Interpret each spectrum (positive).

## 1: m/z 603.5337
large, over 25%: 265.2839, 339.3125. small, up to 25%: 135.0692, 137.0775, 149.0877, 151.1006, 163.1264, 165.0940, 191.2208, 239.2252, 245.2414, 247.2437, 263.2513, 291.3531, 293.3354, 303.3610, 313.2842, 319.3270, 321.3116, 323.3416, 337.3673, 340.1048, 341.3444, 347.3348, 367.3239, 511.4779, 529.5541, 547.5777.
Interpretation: The ion is C39H71O4+. A better scan would help confirm this. Much of the strong signal is not assigned to this ion. Observed at 1713 s.

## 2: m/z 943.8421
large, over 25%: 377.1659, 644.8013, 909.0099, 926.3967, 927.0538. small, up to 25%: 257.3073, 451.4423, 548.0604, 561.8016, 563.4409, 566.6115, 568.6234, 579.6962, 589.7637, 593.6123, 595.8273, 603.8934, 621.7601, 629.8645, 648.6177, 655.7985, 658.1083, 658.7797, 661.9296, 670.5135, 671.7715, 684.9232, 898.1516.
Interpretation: The ion is C59H111N2O6+. Another ion of the same compound would help confirm this. Observed at 1715 s.

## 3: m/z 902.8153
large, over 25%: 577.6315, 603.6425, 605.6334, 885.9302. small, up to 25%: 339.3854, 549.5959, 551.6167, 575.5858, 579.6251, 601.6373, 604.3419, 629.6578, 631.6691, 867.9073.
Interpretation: Tentative composition C57H108NO6+. Observed at 1716 s.
Fragment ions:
  603.6425 C42H83O+
  629.6578 C44H85O+

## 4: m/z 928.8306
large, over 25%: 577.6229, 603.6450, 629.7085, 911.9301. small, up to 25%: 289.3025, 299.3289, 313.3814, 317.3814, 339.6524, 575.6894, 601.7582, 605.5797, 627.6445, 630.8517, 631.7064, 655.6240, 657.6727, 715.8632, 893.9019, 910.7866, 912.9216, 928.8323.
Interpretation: Tentative composition C59H110NO6+. Observed at 1716 s.

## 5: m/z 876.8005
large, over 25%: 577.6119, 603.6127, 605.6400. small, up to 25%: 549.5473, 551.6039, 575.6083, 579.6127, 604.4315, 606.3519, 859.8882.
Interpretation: The ion is C55H106NO6+. A better scan would help confirm this. Observed at 1718 s.

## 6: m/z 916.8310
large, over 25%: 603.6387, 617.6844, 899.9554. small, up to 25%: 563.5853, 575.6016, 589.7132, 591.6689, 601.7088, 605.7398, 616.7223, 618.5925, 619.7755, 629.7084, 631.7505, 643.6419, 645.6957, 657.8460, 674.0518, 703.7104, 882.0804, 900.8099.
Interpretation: Tentative composition C58H110NO6+. Observed at 1719 s.

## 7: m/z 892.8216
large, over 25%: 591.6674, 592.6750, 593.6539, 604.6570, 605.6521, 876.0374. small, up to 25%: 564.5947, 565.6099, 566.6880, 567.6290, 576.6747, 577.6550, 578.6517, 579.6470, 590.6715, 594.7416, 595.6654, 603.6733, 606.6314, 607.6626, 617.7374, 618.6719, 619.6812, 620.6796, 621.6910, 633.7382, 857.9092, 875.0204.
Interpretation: The ion is C56H108NO6+. The selected precursor is its M+2 isotope peak. Observed at 1719 s.

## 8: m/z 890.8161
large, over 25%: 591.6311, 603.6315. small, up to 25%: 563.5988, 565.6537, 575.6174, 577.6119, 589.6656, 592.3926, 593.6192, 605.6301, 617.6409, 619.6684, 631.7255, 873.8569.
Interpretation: The ion is C56H108NO6+. Class: Glycerolipids. A better scan would help confirm this. Observed at 1720 s.
Fragment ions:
  589.6656 C42H85+

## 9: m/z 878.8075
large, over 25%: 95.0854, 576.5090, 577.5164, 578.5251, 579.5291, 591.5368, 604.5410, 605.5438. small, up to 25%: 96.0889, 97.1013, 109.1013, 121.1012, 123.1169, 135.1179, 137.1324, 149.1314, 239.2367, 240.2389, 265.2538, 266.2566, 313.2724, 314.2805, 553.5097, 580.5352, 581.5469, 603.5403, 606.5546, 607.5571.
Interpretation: Tentative composition C55H106NO6+. The selected precursor is its M+2 isotope peak. Observed at 1721 s.

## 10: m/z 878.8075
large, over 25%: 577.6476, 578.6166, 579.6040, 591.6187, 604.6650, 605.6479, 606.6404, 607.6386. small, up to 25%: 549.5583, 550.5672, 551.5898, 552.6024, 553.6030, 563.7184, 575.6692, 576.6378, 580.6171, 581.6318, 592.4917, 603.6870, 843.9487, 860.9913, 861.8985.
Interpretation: The ion is C55H106NO6+. The selected precursor is its M+2 isotope peak. Observed at 1721 s.

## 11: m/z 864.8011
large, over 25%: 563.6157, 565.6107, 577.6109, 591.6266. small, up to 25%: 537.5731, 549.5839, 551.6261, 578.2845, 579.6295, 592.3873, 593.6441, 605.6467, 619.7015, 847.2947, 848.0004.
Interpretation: The ion is C54H106NO6+. A better scan would help confirm this. Observed at 1722 s.

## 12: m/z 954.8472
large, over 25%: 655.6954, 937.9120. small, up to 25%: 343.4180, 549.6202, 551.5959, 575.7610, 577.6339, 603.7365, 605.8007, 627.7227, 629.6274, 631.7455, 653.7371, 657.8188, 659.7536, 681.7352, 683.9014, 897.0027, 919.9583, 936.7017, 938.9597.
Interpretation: Tentative composition C61H112NO6+. Much of the strong signal is not assigned to this ion. Observed at 1722 s.

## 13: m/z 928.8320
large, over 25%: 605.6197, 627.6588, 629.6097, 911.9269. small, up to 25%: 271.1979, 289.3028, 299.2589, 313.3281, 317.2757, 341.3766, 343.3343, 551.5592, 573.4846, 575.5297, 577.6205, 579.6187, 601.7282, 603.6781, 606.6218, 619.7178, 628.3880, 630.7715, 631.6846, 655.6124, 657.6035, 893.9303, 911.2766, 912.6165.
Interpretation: Tentative composition C59H110NO6+. Observed at 1726 s.

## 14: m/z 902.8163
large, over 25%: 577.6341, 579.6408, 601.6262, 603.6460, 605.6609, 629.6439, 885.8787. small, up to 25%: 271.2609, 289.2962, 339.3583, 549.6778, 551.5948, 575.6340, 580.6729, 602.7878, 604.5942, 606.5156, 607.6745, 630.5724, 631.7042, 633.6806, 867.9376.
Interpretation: The ion is C57H108NO6+. Observed at 1726 s.

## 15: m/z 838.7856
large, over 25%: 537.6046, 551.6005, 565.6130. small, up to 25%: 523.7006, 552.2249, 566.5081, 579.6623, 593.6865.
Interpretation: Tentative composition C52H104NO6+. A better scan would help confirm this. Observed at 1727 s.

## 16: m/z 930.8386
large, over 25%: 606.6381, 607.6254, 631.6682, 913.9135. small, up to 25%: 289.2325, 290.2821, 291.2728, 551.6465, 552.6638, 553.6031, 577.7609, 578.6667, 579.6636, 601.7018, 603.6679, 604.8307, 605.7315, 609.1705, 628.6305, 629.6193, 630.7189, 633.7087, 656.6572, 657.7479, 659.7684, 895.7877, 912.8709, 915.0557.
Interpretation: Tentative composition C59H110NO6+. The selected precursor is its M+2 isotope peak. Observed at 1728 s.

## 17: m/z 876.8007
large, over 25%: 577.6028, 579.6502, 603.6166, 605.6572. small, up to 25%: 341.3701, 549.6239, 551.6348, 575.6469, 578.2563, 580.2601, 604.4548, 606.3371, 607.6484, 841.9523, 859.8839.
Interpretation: Tentative composition C55H106NO6+. Observed at 1729 s.

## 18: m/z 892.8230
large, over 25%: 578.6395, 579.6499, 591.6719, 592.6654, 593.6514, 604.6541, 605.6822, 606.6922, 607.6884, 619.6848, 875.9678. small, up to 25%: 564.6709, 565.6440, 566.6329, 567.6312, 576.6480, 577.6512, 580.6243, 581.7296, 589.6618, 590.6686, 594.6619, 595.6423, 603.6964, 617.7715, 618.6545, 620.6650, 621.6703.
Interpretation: Tentative composition C56H108NO6+. The selected precursor is its M+2 isotope peak. Observed at 1729 s.

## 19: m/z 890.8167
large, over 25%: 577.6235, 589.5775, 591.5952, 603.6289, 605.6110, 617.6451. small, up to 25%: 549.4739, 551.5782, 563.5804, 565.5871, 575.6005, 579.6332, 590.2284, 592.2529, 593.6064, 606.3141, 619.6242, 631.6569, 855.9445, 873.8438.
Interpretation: Tentative composition C56H108NO6+. Observed at 1730 s.

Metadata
Organism: Homo sapiens
Acquired on: LTQ Orbitrap Velos
This injection: dose: 30 uM; time: 72 h; method: positive ion mode lipidomics, LC-MS/MS; strain: Huh7 cell line; material: cultured cells (lipid extract)
Project: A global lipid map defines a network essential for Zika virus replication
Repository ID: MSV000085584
